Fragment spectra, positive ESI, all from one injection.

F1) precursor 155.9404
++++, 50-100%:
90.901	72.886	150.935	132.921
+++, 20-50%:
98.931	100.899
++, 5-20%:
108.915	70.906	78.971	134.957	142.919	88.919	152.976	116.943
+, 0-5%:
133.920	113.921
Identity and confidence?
Reads as inorganic or metal-containing ion. (p = 0.80). Retention 0.1 min.

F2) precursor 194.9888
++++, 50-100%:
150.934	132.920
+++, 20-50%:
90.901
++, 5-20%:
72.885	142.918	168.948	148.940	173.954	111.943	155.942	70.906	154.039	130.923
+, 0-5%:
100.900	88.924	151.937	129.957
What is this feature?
Reads as inorganic or metal-containing ion. (p = 0.80). Retention 0.2 min.

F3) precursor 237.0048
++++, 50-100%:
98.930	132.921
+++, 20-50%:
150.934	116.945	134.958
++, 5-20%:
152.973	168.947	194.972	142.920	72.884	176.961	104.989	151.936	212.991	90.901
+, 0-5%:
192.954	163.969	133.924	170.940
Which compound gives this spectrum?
Reads as inorganic or metal-containing ion. (p = 0.80). Retention 0.2 min.

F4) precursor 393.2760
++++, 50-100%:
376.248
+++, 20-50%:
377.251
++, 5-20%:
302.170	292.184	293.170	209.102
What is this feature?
Precursor loses NH3 to 376.248. Ranked ion formulas (unconfirmed): C22H37N2O4+ 0.76. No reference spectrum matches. Retention 4.4 min.

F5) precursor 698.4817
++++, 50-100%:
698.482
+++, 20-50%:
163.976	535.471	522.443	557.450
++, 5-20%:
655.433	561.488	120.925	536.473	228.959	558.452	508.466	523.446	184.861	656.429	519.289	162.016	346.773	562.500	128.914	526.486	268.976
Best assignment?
Precursor loses C3H6 to 656.429, C6H8O6 to 522.443. Formula: undetermined. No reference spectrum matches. Retention 6.3 min.

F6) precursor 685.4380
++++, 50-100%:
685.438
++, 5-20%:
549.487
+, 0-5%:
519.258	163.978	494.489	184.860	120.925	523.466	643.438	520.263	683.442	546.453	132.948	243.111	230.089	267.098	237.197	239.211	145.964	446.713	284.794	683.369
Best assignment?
Best ion formula, uncertain: C42H63NaO4P+. Another ion of the same compound would help confirm this. Retention 7.0 min.

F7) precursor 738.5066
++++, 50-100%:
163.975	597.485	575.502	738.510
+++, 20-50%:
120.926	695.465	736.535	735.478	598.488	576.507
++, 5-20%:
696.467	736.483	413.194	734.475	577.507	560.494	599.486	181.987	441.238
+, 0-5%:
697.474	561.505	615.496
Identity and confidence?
Tentatively the lipid PE 36:5 (C41H72NO8P, [M+H]+). (p = 0.57). Retention 7.1 min.
Peak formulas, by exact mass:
  163.975 C3H3NO5P+
  441.238 C23H38O6P+
  575.502 C37H67O4+ (loss of C4H6NO4P)
  615.496 C39H67O5+ (loss of C2H6NO3P)
  695.465 C39H68O8P+ (loss of C2H5N)
  738.510 C41H73NO8P+ precursor

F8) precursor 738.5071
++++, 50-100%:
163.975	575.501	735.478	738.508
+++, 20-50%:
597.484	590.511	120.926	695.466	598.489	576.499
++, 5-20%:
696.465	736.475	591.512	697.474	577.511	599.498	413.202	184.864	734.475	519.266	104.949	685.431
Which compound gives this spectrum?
Tentatively the lipid PE 36:5 (C41H72NO8P, [M+H]+). (p = 0.56). Retention 7.6 min.
Peak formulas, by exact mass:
  163.975 C3H3NO5P+
  575.501 C37H67O4+ (loss of C4H6NO4P)
  576.499 C36H66NO4+ (loss of C5H7O4P)
  695.466 C39H68O8P+ (loss of C2H5N)
  696.465 C38H67NO8P+ (loss of C3H6)
  697.474 C39H70O8P+ (loss of C2H3N)
  738.508 C41H73NO8P+ precursor

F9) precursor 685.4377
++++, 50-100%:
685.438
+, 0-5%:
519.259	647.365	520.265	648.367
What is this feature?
Best ion formula, uncertain: C42H63NaO4P+. Another ion of the same compound would help confirm this. Retention 7.7 min.

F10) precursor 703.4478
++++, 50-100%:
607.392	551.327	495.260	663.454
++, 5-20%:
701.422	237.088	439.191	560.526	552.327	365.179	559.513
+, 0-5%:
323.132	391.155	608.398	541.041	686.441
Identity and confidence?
Best ion formula, uncertain: C42H65NaO5P+. (p = 0.87). Retention 8.6 min.
Peak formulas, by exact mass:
  495.260 C28H41NaO4P+

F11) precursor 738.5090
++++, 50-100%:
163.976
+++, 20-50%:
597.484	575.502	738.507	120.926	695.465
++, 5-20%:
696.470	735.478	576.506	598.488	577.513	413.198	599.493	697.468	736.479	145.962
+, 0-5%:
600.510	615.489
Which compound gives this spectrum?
Ion formula C39H74NNaO8P+; adduct and structure open. Another ion of the same compound would help confirm this. (p = 0.96). Retention 9.2 min.
Peak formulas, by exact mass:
  145.962 CH2NNaO4P+
  597.484 C37H66NaO4+ (loss of C2H8NO4P)
  695.465 C37H69NaO8P+ (loss of C2H5N)
  738.507 C39H74NNaO8P+ precursor

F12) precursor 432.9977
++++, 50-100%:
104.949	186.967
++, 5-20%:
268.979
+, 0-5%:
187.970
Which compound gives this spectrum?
Reads as inorganic or metal-containing ion. (p = 0.80). Retention 9.4 min.

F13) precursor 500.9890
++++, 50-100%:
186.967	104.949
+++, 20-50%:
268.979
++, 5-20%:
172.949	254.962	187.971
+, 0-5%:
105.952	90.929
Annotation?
Reads as inorganic or metal-containing ion. (p = 0.80). Retention 9.4 min.

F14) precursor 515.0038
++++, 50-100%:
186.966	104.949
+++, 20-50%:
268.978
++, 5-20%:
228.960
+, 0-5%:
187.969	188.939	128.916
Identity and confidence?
Reads as inorganic or metal-containing ion. (p = 0.80). Retention 9.5 min.

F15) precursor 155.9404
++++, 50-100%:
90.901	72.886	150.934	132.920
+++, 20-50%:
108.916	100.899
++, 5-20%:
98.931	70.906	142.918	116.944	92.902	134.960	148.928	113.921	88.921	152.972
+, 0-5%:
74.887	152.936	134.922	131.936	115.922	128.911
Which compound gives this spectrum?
Reads as inorganic or metal-containing ion. (p = 0.80). Retention 9.6 min.

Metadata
Organism: Xenorhabdus hominickii
Instrument: impact HD
Extract: methanol
Medium: DSMZ medium 535
Setting: growth temperature 28 C
Strain: DSM 17903
Project: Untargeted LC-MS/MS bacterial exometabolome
